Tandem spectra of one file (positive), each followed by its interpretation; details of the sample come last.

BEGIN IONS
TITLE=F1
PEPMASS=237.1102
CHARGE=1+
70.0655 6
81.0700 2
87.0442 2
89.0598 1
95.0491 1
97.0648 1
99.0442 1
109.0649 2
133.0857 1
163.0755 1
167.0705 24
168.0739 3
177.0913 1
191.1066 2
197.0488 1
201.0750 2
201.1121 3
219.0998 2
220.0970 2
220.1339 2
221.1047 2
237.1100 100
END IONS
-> Fragments with one fitting formula: 89.0598 C4H9O2+, 87.0442 C4H7O2+, 81.0700 C6H9+, 70.0655 C4H8N+. tR 94 s.

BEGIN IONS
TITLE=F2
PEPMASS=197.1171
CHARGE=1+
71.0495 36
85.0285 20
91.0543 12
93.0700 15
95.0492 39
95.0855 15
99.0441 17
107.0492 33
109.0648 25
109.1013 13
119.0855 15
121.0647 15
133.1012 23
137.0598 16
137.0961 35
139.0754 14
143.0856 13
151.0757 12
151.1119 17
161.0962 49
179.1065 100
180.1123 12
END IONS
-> Losses from the precursor: H2O to 179.1065, 2 H2O to 161.0962, C2H4O2 to 137.0961, CH2O2 + H2O to 133.1012. Fragments with one fitting formula: 133.1012 C10H13+, 119.0855 C9H11+, 109.1013 C8H13+, 95.0855 C7H11+, 93.0700 C7H9+, 91.0543 C7H7+, 85.0285 C4H5O2+, 71.0495 C4H7O+. tR 95 s.

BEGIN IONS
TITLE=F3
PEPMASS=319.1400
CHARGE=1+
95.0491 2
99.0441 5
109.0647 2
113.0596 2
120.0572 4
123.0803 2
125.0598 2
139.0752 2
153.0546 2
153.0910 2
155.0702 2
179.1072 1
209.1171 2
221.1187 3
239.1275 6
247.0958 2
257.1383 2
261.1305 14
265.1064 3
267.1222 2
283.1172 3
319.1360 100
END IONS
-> No annotation. tR 96 s.

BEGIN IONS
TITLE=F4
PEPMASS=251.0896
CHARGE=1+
81.0701 18 C6H9+
87.0441 11 C4H7O2+
93.0700 10 C7H9+
95.0490 8 C6H7O+
99.0439 10 C5H7O2+
109.0649 12 C7H9O+
116.1070 12
123.0806 16 C8H11O+
125.0600 14 C7H9O2+
139.0395 13 C7H7O3+
143.0702 14 C7H11O3+
151.0758 19 C9H11O2+
155.1065 14 C9H15O2+ (C2HNaO3 lost)
169.0862 14 C9H13O3+ (C2H3NaO2 lost)
187.0968 15 C9H15O4+ (C2HNaO lost)
197.1172 23
200.1462 25
202.1069 9
215.1281 8
217.1071 18
233.1175 10
251.0892 100 C11H16NaO5+ (precursor)
END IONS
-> Ion formula C11H16NaO5+; adduct and structure open. Another ion of the same compound would help confirm this. tR 95 s.

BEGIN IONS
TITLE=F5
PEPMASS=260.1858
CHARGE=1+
81.0701 25 C6H9+
95.0492 50 C6H7O+
95.0856 32 C7H11+
97.0648 47 C6H9O+
98.9753 26
99.0441 57 C5H7O2+
109.0650 34 C7H9O+
111.0806 26 C7H11O+
123.0804 69 C8H11O+
125.0599 53 C7H9O2+
127.0751 29 C7H11O2+
129.0547 78 C6H9O3+
137.0599 60 C8H9O2+
139.0754 90 C8H11O2+
151.0756 42
165.0912 34 C10H13O2+ (C3H13NO2 lost)
167.0703 100
185.0808 26
207.1016 45
225.1123 49
241.0385 59
243.1228 27
END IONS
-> Ion C13H26NO4+, likely [M+NH4]+ of C13H22O4; structure open. A better scan would help confirm this. tR 96 s.

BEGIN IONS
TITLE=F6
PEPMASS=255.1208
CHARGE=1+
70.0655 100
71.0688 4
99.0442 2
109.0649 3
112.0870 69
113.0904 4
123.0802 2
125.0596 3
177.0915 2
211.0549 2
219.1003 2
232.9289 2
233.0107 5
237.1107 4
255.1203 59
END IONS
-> Fragments with one fitting formula: 70.0655 C4H8N+. tR 96 s.

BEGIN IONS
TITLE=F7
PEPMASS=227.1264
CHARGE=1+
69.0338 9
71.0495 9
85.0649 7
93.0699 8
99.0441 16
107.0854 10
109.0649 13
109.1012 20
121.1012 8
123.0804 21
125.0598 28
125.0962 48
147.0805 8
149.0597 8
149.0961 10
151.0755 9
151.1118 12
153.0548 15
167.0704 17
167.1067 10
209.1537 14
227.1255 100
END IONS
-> Tentative formulas, best first: C12H19O4+ (score 0.84, explains 95%). Under C12H19O4+: peaks explained: 167.1067 C10H15O2+, 167.0704 C9H11O3+, 153.0548 C8H9O3+, 151.1118 C10H15O+, 151.0755 C9H11O2+, 149.0961 C10H13O+, 149.0597 C9H9O2+, 147.0805 C10H11O+, 125.0962 C8H13O+, 125.0598 C7H9O2+, 123.0804 C8H11O+, 121.1012 C9H13+, 109.1012 C8H13+, 109.0649 C7H9O+, 107.0854 C8H11+, 99.0441 C5H7O2+, 93.0699 C7H9+, 85.0649 C5H9O+, 71.0495 C4H7O+, 69.0338 C4H5O+. tR 95 s.

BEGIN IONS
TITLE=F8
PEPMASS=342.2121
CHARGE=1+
69.0338 4 C4H5O+
81.0338 5 C5H5O+
85.0287 4
87.0442 7 C4H7O2+
89.0599 13 C4H9O2+
97.0287 3
103.0391 19 C4H7O3+
105.0336 22 C7H5O+
109.0287 4
131.0705 5 C6H11O3+
133.0860 8 C6H13O3+
140.0470 6
147.0652 3
155.0704 5 C8H11O3+
163.0756 31 C10H11O2+
175.0964 3
177.1124 4 C8H17O4+
181.0497 100 C9H9O4+
199.0604 5
297.1541 18 C12H25O8+ (C2H7N lost)
298.1569 4
325.0913 7
END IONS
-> Best ion formula, uncertain: C14H32NO8+. tR 94 s.

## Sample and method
Source: Homo sapiens
Mass spectrometer: Q Exactive
Method: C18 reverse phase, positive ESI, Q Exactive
Material: arm skin swab
Time: day 14
Extract: ethanol-water (9:1)
MassIVE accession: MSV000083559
